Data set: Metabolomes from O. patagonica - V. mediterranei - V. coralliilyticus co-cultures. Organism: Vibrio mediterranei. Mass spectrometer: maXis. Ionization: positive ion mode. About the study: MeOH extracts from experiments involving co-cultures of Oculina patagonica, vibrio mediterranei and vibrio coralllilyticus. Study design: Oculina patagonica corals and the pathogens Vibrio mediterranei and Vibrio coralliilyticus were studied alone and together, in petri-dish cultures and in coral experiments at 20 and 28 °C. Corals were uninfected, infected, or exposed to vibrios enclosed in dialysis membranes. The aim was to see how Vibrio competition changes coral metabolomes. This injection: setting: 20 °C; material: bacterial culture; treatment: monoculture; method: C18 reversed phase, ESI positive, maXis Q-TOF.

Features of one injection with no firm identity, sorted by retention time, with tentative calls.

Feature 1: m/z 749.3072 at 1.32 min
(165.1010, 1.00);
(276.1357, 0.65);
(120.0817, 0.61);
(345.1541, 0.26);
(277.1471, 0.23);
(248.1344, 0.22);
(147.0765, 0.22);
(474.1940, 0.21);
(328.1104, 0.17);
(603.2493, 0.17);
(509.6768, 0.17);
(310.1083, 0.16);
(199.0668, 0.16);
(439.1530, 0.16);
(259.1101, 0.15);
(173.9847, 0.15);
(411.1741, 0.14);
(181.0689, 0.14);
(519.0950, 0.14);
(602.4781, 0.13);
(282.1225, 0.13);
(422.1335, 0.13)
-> Losses from the precursor: C6H10O4 to 603.2493. Fragments with one fitting formula: 120.0817 C8H10N+. Formula: undetermined. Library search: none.

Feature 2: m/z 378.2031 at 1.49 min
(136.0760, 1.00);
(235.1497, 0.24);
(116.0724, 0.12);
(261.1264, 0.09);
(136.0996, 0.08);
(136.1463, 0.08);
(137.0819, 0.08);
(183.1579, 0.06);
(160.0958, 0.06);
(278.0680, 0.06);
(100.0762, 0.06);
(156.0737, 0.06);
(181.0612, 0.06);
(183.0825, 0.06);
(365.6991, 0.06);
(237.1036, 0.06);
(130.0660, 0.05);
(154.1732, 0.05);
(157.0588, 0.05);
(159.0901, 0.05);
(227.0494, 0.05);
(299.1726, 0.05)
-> Likely Tyr-Val-Pro, CC(C)C(NC(=O)C(N)Cc1ccc(O)cc1)C(=O)N1CCCC1C(=O)O or a close isomer (C19H27N3O5, [M+H]+). This scan alone may not settle the call. (p = 0.73).
Chance of each structure for C19H27N3O5 [M+H]+: Tyr-Val-Pro, CC(C)C(NC(=O)C(N)Cc1ccc(O)cc1)C(=O)N1CCCC1C(=O)O: 0.73 | none of these: 0.27

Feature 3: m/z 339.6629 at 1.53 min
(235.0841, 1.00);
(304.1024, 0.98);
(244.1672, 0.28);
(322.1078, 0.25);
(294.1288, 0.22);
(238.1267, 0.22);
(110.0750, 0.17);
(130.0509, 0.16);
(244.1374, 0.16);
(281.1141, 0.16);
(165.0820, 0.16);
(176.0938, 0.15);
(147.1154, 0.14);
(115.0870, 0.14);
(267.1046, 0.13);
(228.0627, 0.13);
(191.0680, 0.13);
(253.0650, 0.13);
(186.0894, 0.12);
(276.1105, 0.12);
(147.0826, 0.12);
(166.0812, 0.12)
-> Fragments with one fitting formula: 115.0870 C5H11N2O+. Formula: undetermined. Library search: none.

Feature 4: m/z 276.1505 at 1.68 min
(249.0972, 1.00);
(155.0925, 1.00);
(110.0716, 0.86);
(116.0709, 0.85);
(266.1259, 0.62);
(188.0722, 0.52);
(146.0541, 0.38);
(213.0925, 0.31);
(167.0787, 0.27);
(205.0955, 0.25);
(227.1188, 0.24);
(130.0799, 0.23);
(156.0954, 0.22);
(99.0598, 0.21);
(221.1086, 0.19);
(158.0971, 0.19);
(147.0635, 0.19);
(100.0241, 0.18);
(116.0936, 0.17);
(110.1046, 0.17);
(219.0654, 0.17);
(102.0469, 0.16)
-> Fragments with one fitting formula: 158.0971 C11H12N+. Formula: undetermined. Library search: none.

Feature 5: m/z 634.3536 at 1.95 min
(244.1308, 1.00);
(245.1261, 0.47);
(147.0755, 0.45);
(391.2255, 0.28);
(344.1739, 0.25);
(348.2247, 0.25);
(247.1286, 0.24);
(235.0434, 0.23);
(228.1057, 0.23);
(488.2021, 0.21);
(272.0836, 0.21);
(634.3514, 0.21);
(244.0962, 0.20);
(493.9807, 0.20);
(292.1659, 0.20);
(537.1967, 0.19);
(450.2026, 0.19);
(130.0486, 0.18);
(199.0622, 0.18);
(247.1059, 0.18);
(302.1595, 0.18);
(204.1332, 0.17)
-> Fragments with one fitting formula: 147.0755 C5H11N2O3+. Formula: undetermined. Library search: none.

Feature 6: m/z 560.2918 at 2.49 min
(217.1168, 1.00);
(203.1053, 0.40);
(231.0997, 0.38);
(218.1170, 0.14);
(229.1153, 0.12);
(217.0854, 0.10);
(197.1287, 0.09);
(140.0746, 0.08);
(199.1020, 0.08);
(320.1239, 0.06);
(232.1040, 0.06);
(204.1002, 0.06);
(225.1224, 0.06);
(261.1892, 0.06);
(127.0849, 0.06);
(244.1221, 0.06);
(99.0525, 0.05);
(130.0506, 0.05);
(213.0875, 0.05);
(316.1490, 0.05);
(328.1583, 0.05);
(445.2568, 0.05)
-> Likely formula C24H41N5O10 ([M+H]+, ion C24H42N5O10+). Likely class: Polypeptides. This scan alone may not settle the call. (p = 0.92).
Chance of each structure for C24H41N5O10 [M+H]+: CCC(C)C(NC(=O)C(CCC(=O)O)NC(=O)C(N)C(C)O)C(=O)N1CCCC1C(=O)NC(C(=O)O)C(C)O (in silico): 0.11 | CC(C)CC(NC(=O)C(CCC(=O)O)NC(=O)C(N)C(C)O)C(=O)N1CCCC1C(=O)NC(C(=O)O)C(C)O (in silico): 0.07 | none of these: 0.82

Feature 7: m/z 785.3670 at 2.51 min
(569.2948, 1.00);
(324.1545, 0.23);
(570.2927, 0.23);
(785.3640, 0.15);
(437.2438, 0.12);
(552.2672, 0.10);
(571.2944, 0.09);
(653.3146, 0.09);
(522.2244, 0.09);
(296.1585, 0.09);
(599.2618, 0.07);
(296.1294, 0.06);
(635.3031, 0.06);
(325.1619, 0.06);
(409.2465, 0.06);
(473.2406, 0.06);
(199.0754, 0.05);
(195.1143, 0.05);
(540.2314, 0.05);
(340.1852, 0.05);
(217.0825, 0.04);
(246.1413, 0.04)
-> Fragments: 199.0754 C13H11O2+, 195.1143 C10H15N2O2+. Best ion formula, uncertain: C33H53N8O14+. (p = 0.59)

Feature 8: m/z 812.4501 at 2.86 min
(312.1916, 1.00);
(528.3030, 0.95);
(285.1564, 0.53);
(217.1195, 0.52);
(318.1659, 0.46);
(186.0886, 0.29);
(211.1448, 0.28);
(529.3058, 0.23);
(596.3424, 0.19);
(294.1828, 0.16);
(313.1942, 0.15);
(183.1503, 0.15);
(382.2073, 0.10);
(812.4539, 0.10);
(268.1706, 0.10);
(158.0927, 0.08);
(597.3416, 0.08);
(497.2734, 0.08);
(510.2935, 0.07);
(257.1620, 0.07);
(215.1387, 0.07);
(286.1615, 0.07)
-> Assigned ions: 268.1706 C18H22NO+, 211.1448 C11H19N2O2+, 183.1503 C10H19N2O+, 158.0927 C6H12N3O2+. Likely formula C36H61N9O12 ([M+H]+, ion C36H62N9O12+). (p = 0.80)

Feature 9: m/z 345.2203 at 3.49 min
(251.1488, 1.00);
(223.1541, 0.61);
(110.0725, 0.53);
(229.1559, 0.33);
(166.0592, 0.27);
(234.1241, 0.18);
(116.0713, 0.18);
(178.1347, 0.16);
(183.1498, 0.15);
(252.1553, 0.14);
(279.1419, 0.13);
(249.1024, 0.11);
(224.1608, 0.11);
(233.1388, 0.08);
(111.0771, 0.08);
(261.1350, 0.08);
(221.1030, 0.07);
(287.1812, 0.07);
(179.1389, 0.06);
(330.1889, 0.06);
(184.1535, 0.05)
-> Probably not a sample metabolite as such: magnesium adduct ion, MgC13H34N2O5Na+. (p = 0.51)

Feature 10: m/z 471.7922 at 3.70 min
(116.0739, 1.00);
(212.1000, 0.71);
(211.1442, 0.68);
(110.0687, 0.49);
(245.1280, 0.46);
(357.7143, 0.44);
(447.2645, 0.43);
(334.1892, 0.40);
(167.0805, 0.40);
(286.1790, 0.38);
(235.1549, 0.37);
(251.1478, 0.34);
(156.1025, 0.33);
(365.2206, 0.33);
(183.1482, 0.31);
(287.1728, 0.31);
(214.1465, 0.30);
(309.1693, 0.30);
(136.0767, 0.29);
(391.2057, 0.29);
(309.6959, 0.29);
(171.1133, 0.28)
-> Fragments with one fitting formula: 136.0767 C8H10NO+. Formula: undetermined. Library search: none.

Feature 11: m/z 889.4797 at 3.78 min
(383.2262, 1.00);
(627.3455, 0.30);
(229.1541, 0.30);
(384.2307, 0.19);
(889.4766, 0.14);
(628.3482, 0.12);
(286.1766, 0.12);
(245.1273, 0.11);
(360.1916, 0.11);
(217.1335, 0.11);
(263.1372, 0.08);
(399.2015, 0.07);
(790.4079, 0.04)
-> [M+H]+ of C46H64N8O10; a weak lead is CCC(C)C(NC(=O)C1CCCN1C(=O)CNC(=O)C1CCCN1C(=O)C(Cc1ccccc1)NC(=O)C1CCCN1C(=O)C(Cc1ccc(O)cc1)NC(=O)C(N)C(C)C)C(=O)O or something close to it. Likely class: Carboxylic acids and derivatives. (p = 0.51).
Chance of each structure for C46H64N8O10 [M+H]+: CCC(C)C(NC(=O)C1CCCN1C(=O)CNC(=O)C1CCCN1C(=O)C(Cc1ccccc1)NC(=O)C1CCCN1C(=O)C(Cc1ccc(O)cc1)NC(=O)C(N)C(C)C)C(=O)O: 0.38 | none of these: 0.62

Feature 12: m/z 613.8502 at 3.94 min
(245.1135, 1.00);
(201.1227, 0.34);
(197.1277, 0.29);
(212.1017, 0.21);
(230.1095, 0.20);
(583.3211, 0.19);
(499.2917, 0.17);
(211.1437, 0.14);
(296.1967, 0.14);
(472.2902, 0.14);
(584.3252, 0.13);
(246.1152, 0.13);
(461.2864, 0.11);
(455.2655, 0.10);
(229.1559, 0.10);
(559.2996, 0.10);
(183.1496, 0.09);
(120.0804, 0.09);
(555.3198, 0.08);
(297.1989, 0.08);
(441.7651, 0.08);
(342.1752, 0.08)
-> Formula: undetermined. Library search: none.

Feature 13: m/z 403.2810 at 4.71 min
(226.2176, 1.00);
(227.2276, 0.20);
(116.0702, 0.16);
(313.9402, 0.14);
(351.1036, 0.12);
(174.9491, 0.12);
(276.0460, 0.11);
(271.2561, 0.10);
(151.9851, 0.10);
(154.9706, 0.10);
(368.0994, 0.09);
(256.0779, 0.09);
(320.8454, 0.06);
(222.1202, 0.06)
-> Assigned ions: 226.2176 C14H28NO+, 116.0702 C5H10NO2+. [M+H]+ of C20H38N2O6; a weak lead is CCCCCCCCCCCC(=O)NCCN(CCOCC(=O)O)CC(=O)O or something close to it. (p = 0.60).
Chance of each structure for C20H38N2O6 [M+H]+: CCCCCCCCCCCC(=O)NCCN(CCOCC(=O)O)CC(=O)O: 0.60 | none of these: 0.40

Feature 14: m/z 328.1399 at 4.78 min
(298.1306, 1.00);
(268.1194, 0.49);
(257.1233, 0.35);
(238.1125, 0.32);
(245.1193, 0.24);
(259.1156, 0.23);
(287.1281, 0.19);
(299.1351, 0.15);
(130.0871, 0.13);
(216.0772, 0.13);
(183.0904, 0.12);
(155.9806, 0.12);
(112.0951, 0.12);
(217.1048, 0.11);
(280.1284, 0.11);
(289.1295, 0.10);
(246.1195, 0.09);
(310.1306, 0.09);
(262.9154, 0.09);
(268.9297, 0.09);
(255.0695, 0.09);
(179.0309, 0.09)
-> Losses from the precursor: CH2O to 298.1306, C2H4O2 to 268.1194. Formula: undetermined. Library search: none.

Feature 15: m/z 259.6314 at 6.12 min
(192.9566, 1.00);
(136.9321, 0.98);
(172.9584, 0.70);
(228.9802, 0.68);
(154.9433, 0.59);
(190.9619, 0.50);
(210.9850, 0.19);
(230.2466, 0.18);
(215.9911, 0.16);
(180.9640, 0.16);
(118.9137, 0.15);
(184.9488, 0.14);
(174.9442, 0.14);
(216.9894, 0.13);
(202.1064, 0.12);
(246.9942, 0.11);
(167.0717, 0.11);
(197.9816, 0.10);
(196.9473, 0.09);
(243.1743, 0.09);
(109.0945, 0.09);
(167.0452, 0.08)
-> Reads as inorganic or metal-containing ion. This scan alone may not settle the call. (p = 0.78)

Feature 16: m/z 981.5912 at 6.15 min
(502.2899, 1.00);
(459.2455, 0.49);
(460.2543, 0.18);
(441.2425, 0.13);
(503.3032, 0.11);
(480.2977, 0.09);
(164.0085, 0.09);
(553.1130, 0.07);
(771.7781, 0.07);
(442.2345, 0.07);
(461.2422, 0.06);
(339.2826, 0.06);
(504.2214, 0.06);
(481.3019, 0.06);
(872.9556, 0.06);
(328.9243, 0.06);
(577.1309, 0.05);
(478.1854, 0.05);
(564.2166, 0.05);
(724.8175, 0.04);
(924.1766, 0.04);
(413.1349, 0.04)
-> Tentatively the lipid LPE 18:1 (C23H46NO7P, [2M+Na]+). Another ion of the same compound would help confirm this. (p = 0.63)

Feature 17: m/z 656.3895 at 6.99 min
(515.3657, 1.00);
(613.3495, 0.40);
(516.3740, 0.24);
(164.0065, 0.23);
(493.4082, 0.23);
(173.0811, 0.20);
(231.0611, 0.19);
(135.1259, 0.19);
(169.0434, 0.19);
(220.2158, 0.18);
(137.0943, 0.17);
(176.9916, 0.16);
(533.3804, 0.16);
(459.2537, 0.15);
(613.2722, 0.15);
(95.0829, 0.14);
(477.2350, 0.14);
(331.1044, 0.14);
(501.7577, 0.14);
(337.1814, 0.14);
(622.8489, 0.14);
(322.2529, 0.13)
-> Peaks explained: 613.3495 C30H55NaO9P+, 533.3804 C30H54NaO6+, 515.3657 C30H53NaO3P+, 176.9916 C3H7NaO5P+, 173.0811 C8H13O4+, 137.0943 C7H14NaO+. Best ion formula, uncertain: C32H60NNaO9P+. (p = 0.75)

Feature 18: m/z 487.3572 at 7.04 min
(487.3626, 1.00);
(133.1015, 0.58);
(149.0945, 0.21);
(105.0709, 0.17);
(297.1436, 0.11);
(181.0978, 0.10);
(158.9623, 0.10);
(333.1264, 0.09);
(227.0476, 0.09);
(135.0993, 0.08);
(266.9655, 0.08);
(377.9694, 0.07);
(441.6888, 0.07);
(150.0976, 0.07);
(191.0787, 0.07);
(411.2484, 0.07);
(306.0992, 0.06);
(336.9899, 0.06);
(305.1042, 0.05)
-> Fragments with one fitting formula: 133.1015 C10H13+, 105.0709 C8H9+. Formula: undetermined. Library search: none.

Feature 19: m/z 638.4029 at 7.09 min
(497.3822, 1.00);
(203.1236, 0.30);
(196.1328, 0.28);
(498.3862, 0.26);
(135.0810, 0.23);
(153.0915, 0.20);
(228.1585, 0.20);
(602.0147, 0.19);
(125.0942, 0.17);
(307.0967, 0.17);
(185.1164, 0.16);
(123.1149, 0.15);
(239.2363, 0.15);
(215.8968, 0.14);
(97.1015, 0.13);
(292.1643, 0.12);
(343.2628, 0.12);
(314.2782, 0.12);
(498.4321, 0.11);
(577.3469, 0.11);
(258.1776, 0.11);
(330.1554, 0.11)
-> Losses from the precursor: C2H8NO4P to 497.3822. Fragments with one fitting formula: 97.1015 C7H13+. Formula: undetermined. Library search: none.

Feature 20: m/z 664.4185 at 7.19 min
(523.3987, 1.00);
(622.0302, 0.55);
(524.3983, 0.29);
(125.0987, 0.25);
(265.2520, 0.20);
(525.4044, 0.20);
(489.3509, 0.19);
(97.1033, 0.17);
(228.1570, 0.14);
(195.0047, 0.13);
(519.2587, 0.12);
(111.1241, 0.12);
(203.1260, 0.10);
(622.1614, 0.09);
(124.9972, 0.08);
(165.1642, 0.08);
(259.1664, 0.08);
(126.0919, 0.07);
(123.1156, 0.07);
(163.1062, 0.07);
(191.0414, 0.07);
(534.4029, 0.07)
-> Losses from the precursor: C2H8NO4P to 523.3987. Peaks explained: 524.3983 C30H54NO6+, 523.3987 C31H55O6+, 489.3509 C30H50O3P+, 265.2520 C18H33O+, 195.0047 C5H8O6P+, 165.1642 C12H21+. Best ion formula, uncertain: C33H63NO10P+. Likely class: Glycerophospholipids. (p = 0.64)

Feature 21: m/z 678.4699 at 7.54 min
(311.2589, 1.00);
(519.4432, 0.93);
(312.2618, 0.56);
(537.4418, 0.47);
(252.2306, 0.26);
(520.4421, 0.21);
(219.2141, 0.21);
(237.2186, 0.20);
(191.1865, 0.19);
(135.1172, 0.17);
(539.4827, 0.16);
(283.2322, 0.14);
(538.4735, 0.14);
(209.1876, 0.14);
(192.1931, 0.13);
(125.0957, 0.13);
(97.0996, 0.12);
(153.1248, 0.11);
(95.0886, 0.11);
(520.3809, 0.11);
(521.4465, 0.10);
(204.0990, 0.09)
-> Fragments: 537.4418 C33H62O3P+, 519.4432 C33H59O4+, 311.2589 C19H35O3+. Likely the lipid PS O-29:1 (C35H68NO9P, [M+H]+). (p = 0.75)

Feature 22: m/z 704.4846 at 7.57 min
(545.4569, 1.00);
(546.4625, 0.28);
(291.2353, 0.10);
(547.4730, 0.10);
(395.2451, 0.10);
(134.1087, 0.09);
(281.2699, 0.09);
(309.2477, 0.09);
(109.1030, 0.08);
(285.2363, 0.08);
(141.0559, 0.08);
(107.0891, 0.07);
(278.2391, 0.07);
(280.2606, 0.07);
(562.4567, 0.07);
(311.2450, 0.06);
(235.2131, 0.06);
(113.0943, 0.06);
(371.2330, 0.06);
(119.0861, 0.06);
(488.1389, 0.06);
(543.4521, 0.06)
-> Fragments with one fitting formula: 119.0861 C9H11+. Formula: undetermined. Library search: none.
